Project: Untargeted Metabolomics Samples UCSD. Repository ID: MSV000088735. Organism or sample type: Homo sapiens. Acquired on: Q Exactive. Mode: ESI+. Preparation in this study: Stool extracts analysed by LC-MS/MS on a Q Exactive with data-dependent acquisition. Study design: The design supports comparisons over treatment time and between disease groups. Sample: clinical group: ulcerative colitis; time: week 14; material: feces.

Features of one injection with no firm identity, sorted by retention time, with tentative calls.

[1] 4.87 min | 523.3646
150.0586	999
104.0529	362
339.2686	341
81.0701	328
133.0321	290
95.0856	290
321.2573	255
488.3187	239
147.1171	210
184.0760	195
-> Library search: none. Formula: undetermined. Small ions: 147.1171 C11H15+, 95.0856 C7H11+, 81.0701 C6H9+.

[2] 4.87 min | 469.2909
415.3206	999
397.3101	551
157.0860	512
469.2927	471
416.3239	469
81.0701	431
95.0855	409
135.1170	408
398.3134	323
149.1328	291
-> Best ion formula, uncertain: C27H42NaO5+. Another ion of the same compound would help confirm this.
Annotated peaks: 81.0701 C6H9+; 95.0855 C7H11+; 135.1170 C10H15+; 149.1328 C11H17+; 157.0860 C8H13O3+; 469.2927 precursor

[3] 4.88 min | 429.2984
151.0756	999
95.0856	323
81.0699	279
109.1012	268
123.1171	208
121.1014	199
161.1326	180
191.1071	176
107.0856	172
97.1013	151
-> Best ion formula, uncertain: C27H41O4+. This scan alone may not settle the call.
Annotated peaks: 81.0699 C6H9+; 95.0856 C7H11+; 97.1013 C7H13+; 107.0856 C8H11+; 109.1012 C8H13+; 121.1014 C9H13+; 123.1171 C9H15+; 151.0756 C9H11O2+; 161.1326 C12H17+; 191.1071 C12H15O2+

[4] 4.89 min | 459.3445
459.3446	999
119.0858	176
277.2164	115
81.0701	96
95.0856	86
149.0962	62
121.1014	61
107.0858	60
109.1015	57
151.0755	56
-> Ion C27H48NaO4+, likely [M+Na]+ of C27H48O4; structure open. Another ion of the same compound would help confirm this.
Annotated peaks: 81.0701 C6H9+; 95.0856 C7H11+; 107.0858 C8H11+; 109.1015 C8H13+; 119.0858 C9H11+; 121.1014 C9H13+; 149.0962 C10H13O+; 151.0755 C9H11O2+; 277.2164 C18H29O2+; 459.3446 precursor

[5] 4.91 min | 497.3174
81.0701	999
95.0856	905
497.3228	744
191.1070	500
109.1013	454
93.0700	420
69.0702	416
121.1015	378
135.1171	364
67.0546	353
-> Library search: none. Ranked ion formulas (unconfirmed): C33H41N2O2+, score 0.16. Small ions: 135.1171 C10H15+, 121.1015 C9H13+, 109.1013 C8H13+, 95.0856 C7H11+, 93.0700 C7H9+, 81.0701 C6H9+, 69.0702 C5H9+, 67.0546 C5H7+.

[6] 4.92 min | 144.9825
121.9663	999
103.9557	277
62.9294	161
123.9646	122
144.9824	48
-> Likely inorganic or metal-containing ion.

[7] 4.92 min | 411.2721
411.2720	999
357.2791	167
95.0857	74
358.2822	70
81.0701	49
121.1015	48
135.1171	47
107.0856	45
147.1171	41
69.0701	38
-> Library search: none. Formula: undetermined. Small ions: 147.1171 C11H15+, 135.1171 C10H15+, 121.1015 C9H13+, 107.0856 C8H11+, 95.0857 C7H11+, 81.0701 C6H9+, 69.0701 C5H9+.

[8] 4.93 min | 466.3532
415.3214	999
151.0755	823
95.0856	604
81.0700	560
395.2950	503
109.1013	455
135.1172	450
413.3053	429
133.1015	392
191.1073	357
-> Composition C27H48NO5+; not identified further.
Annotated peaks: 81.0700 C6H9+; 95.0856 C7H11+; 109.1013 C8H13+; 133.1015 C10H13+; 135.1172 C10H15+; 151.0755 C9H11O2+; 191.1073 C12H15O2+; 395.2950 C27H39O2+ loss of H9NO3; 413.3053 C27H41O3+ loss of 2 H2O + NH3

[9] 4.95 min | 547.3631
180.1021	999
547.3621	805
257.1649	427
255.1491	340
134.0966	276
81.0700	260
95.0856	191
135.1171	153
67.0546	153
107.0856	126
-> Best ion formula, uncertain: C32H51O7+. Much of the strong signal is not assigned to this ion.

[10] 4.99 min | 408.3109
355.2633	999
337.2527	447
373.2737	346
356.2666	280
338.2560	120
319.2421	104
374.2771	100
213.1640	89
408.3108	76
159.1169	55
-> [M+NH4]+ of C24H38O4; a weak lead is 7alpha-hydroxy-3-oxo-5beta-cholan-24-oate, CC(CCC(=O)O)C1CCC2C3C(O)CC4CC(=O)CCC4(C)C3CCC12C or something close to it. Class: Steroids and steroid derivatives.
Ranked candidates for C24H38O4 [M+NH4]+: 0.30 Apocholic acid, CC(CCC(=O)O)C1CCC2=C3CCC4CC(O)CCC4(C)C3CC(O)C21C; 0.12 7alpha-hydroxy-3-oxo-5beta-cholan-24-oate, CC(CCC(=O)O)C1CCC2C3C(O)CC4CC(=O)CCC4(C)C3CCC12C; 0.58 none of these
Annotated peaks: 159.1169 C12H15+; 213.1640 C16H21+; 319.2421 C24H31+ loss of H11NO4; 337.2527 C24H33O+ loss of H9NO3; 355.2633 C24H35O2+ loss of 2 H2O + NH3; 373.2737 C24H37O3+ loss of H2O + NH3; 408.3108 precursor

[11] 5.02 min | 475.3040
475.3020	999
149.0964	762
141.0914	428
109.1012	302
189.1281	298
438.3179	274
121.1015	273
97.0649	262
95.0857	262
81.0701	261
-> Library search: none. Formula: undetermined. Small ions: 149.0964 C10H13O+, 141.0914 C8H13O2+, 121.1015 C9H13+, 109.1012 C8H13+, 97.0649 C6H9O+, 95.0857 C7H11+, 81.0701 C6H9+.

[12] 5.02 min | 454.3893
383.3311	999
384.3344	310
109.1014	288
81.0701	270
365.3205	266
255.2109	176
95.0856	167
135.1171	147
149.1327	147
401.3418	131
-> [M+NH4]+ of C27H48O4; probably 5beta-cholestane-3alpha,7alpha,12alpha,26-tetrol, CC(CO)CCCC(C)C1CCC2C3C(O)CC4CC(O)CCC4(C)C3CC(O)C12C or a near isomer. Class: Steroids and steroid derivatives.
Ranked candidates for C27H48O4 [M+NH4]+: 0.11 Cholestane-3,7,12,25-tetrol, CC(CCCC(C)(C)O)C1CCC2C3C(O)CC4CC(O)CCC4(C)C3CC(O)C12C; 0.08 5beta-cholestane-3alpha,7alpha,12alpha,26-tetrol, CC(CO)CCCC(C)C1CCC2C3C(O)CC4CC(O)CCC4(C)C3CC(O)C12C; 0.05 5beta-cholestane-3alpha,7alpha,12alpha,24-tetrol, CC(C)C(O)CCC(C)C1CCC2C3C(O)CC4CC(O)CCC4(C)C3CC(O)C12C; 0.03 5beta-Cholestane-3alpha,7alpha,12alpha,23-tetrol, CC(C)CC(O)CC(C)C1CCC2C3C(O)CC4CC(O)CCC4(C)C3CC(O)C12C; 0.73 none of these
Annotated peaks: 81.0701 C6H9+; 95.0856 C7H11+; 109.1014 C8H13+; 135.1171 C10H15+; 149.1327 C11H17+; 365.3205 C27H41+ loss of H11NO4; 383.3311 C27H43O+ loss of H9NO3; 401.3418 C27H45O2+ loss of 2 H2O + NH3

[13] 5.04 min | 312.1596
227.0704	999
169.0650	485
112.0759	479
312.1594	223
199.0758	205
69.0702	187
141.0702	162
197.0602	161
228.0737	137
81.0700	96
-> Tentatively Piperettine, O=C(C=CC=CC=Cc1ccc2c(c1)OCO2)N1CCCCC1 (C19H21NO3, [M+H]+). Class: Benzodioxoles.
Ranked candidates for C19H21NO3 [M+H]+: 0.70 Piperettine, O=C(C=CC=CC=Cc1ccc2c(c1)OCO2)N1CCCCC1; 0.30 none of these
Annotated peaks: 69.0702 C5H9+; 81.0700 C6H9+; 112.0759 C6H10NO+; 141.0702 C11H9+; 169.0650 C12H9O+; 197.0602 C13H9O2+; 199.0758 C13H11O2+; 227.0704 C14H11O3+ loss of C5H11N; 312.1594 precursor

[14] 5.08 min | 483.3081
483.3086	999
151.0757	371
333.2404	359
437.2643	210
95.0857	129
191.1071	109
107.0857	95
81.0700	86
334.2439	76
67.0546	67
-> Best ion formula, uncertain: C28H44NaO5+. This scan alone may not settle the call.
Annotated peaks: 67.0546 C5H7+; 81.0700 C6H9+; 95.0857 C7H11+; 107.0857 C8H11+; 151.0757 C9H11O2+; 191.1071 C12H15O2+; 333.2404 C19H34NaO3+; 483.3086 precursor

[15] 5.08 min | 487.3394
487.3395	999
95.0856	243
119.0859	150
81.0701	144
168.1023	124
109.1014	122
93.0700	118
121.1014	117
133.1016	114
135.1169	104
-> Ion C28H48NaO5+, likely [M+Na]+ of C28H48O5; structure open. Another ion of the same compound would help confirm this.
Annotated peaks: 81.0701 C6H9+; 93.0700 C7H9+; 95.0856 C7H11+; 109.1014 C8H13+; 119.0859 C9H11+; 121.1014 C9H13+; 133.1016 C10H13+; 135.1169 C10H15+; 487.3395 precursor

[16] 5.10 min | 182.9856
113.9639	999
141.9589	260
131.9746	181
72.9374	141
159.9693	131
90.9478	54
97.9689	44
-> Likely inorganic or metal-containing ion.

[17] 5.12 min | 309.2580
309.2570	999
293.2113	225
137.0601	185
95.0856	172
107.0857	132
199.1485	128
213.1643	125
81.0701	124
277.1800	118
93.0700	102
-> Best ion formula, uncertain: C23H33+. The call may need more than this one scan.
Annotated peaks: 81.0701 C6H9+; 93.0700 C7H9+; 95.0856 C7H11+; 107.0857 C8H11+; 199.1485 C15H19+; 213.1643 C16H21+ loss of C7H12; 309.2570 precursor

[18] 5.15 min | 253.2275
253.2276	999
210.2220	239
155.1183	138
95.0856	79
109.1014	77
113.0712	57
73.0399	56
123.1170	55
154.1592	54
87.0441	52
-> Best ion formula, uncertain: C15H29N2O+.
Annotated peaks: 73.0399 C2H5N2O+; 95.0856 C7H11+; 109.1014 C8H13+; 113.0712 C5H9N2O+; 123.1170 C9H15+; 154.1592 C10H20N+ loss of C5H9NO; 155.1183 C8H15N2O+ loss of C7H14; 210.2220 C14H28N+ loss of HNCO; 253.2276 precursor

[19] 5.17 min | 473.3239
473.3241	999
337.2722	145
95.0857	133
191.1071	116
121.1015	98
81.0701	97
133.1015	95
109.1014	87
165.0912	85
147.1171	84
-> Ion C27H46NaO5+, likely [M+Na]+ of C27H46O5; structure open. This scan alone may not settle the call.
Annotated peaks: 81.0701 C6H9+; 95.0857 C7H11+; 109.1014 C8H13+; 121.1015 C9H13+; 133.1015 C10H13+; 147.1171 C11H15+; 165.0912 C10H13O2+; 191.1071 C12H15O2+; 337.2722 C19H38NaO3+; 473.3241 precursor

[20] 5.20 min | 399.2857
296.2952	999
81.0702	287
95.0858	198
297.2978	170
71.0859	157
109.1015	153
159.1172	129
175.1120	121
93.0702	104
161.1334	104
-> Best ion formula, uncertain: C21H39N2O5+. Another ion of the same compound would help confirm this.
Annotated peaks: 71.0859 C5H11+; 81.0702 C6H9+; 93.0702 C7H9+; 95.0858 C7H11+; 109.1015 C8H13+; 159.1172 C12H15+; 161.1334 C12H17+; 175.1120 C12H15O+; 296.2952 C19H38NO+

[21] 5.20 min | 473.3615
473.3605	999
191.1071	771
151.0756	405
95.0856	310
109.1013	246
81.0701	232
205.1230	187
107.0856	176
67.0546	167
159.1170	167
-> Best ion formula, uncertain: C30H49O4+. This scan alone may not settle the call.
Annotated peaks: 67.0546 C5H7+; 81.0701 C6H9+; 95.0856 C7H11+; 107.0856 C8H11+; 109.1013 C8H13+; 151.0756 C9H11O2+; 159.1170 C12H15+; 191.1071 C12H15O2+; 205.1230 C13H17O2+; 473.3605 precursor

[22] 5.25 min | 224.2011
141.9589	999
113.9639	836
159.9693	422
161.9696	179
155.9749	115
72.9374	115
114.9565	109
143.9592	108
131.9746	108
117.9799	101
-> Best ion formula, uncertain: C14H26NO+. Another ion of the same compound would help confirm this. Much of the strong signal is not assigned to this ion.

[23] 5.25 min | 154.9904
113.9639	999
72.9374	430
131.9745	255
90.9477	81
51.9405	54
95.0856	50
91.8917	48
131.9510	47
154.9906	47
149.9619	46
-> Likely inorganic or metal-containing ion.

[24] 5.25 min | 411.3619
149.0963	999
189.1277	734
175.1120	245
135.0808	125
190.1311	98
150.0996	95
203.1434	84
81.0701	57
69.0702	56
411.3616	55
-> [M+H]+ of C29H46O; a weak lead is CC(C)=CCCC(C)CCCC(C)=CCCC1(C)CCc2cc(C)c(C)c(C)c2O1 or something close to it. Class: Prenol lipids.
Ranked candidates: 0.09 CC(C)=CCCC(C)CCCC(C)=CCCC1(C)CCc2cc(C)c(C)c(C)c2O1 as [M+H]+; 0.06 CC(C)=CCCC(C)CCCC(C)CCCC1(C)CCc2c(C)c(O)c(C)c(C)c2O1 as [M+H-H2O]+; 0.03 CC(C)=CCCC(C)CCCC(C)=CCCC1(C)CCc2c(C)cc(C)c(C)c2O1 as [M+H]+ (in silico); 0.82 none of these
Annotated peaks: 69.0702 C5H9+; 81.0701 C6H9+; 135.0808 C9H11O+; 149.0963 C10H13O+; 175.1120 C12H15O+; 189.1277 C13H17O+; 203.1434 C14H19O+; 411.3616 precursor

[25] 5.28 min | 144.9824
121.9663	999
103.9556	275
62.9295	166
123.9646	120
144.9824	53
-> Likely inorganic or metal-containing ion.

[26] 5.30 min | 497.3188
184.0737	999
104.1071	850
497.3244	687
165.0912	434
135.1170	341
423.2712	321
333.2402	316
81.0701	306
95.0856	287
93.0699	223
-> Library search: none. Formula: undetermined. Small ions: 135.1170 C10H15+, 104.1071 C5H14NO+, 95.0856 C7H11+, 93.0699 C7H9+, 81.0701 C6H9+. Commonly read as 104.1071 (choline), though other structures fit.

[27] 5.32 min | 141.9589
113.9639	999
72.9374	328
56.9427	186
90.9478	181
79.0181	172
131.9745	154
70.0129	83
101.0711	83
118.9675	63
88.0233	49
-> Likely inorganic or metal-containing ion.

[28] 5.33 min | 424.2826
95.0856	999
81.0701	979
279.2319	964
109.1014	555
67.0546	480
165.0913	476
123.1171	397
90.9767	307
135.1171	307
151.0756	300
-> Best ion formula, uncertain: C20H43NO6P+. This scan alone may not settle the call.
Annotated peaks: 67.0546 C5H7+; 81.0701 C6H9+; 95.0856 C7H11+; 109.1014 C8H13+; 123.1171 C9H15+; 135.1171 C10H15+; 151.0756 C9H11O2+; 165.0913 C10H13O2+; 279.2319 C18H31O2+

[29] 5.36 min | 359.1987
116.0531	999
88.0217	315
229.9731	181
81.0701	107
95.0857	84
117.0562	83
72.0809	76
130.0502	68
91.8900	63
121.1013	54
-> Composition C20H32KO3+; not identified further. Another ion of the same compound would help confirm this. Much of the strong signal is not assigned to this ion.

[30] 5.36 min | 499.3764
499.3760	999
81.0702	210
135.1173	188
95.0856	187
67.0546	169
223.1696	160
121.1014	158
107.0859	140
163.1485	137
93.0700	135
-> Best ion formula, uncertain: C30H52NaO4+.
Annotated peaks: 67.0546 C5H7+; 81.0702 C6H9+; 93.0700 C7H9+; 95.0856 C7H11+; 107.0859 C8H11+; 121.1014 C9H13+; 135.1173 C10H15+; 163.1485 C12H19+; 223.1696 C14H23O2+; 499.3760 precursor
